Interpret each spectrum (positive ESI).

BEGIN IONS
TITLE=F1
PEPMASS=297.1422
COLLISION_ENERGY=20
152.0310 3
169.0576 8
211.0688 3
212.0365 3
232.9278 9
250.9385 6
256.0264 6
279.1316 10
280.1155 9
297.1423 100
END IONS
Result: Losses from the precursor: NH3 to 280.1155, H2O to 279.1316. No formula scored well. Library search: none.

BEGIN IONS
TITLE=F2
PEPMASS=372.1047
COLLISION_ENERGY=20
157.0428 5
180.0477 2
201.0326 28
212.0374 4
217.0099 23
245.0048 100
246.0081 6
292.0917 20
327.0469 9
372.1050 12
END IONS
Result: Best ion formula, uncertain: C15H22N3O4S2+. (p = 0.58).
Fragment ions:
- 157.0428 C6H9N2OS+
- 201.0326 C7H9N2O3S+
- 217.0099 C7H9N2O2S2+
- 245.0048 C8H9N2O3S2+
- 327.0469 C13H15N2O4S2+
- 372.1050 C15H22N3O4S2+ precursor

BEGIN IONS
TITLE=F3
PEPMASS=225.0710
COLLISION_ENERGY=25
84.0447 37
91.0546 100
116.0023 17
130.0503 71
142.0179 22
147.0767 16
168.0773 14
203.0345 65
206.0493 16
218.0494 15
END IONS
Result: By mass alone: 147.0767 C5H11N2O3+, 91.0546 C7H7+, 84.0447 C4H6NO+. Possible markers: 91.0546 (benzyl or tropylium), 84.0447 (glutamate or glutamine fragment). No formula scored well. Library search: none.

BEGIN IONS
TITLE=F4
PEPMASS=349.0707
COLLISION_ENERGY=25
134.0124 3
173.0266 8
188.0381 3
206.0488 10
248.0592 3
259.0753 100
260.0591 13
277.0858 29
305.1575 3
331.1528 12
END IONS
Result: Composition C20H13O6+; not identified further. A better scan would help confirm this. (p = 0.94).
Fragment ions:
- 259.0753 C18H11O2+
- 277.0858 C18H13O3+

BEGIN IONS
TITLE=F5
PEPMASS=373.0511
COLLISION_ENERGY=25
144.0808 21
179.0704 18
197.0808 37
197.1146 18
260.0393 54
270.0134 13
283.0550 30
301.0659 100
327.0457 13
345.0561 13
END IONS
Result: Losses from the precursor: CO to 345.0561, CH2O2 to 327.0457. By mass alone: 144.0808 C10H10N+. Ranked ion formulas (unconfirmed): C13H18BrN4O4+, score 0.14. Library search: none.

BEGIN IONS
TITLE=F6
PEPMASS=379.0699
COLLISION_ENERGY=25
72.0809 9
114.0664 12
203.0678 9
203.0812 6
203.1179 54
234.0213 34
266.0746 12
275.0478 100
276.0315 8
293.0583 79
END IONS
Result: By mass alone: 114.0664 C4H8N3O+, 72.0809 C4H10N+. No formula scored well. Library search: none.

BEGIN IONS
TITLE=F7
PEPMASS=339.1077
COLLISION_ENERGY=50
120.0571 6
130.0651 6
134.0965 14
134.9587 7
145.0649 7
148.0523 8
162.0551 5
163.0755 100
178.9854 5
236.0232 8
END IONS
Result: Likely formula C16H18O8 ([M+H]+, ion C16H19O8+). (p = 0.71).
Fragment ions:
- 145.0649 C10H9O+
- 163.0755 C10H11O2+

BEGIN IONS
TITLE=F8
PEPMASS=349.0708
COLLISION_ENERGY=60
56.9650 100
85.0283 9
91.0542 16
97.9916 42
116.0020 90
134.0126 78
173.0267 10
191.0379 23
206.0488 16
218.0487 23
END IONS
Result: Composition C12H17N2O8S+; not identified further. Another ion of the same compound would help confirm this.

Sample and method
Species named by the depositors: Homo sapiens
Dataset: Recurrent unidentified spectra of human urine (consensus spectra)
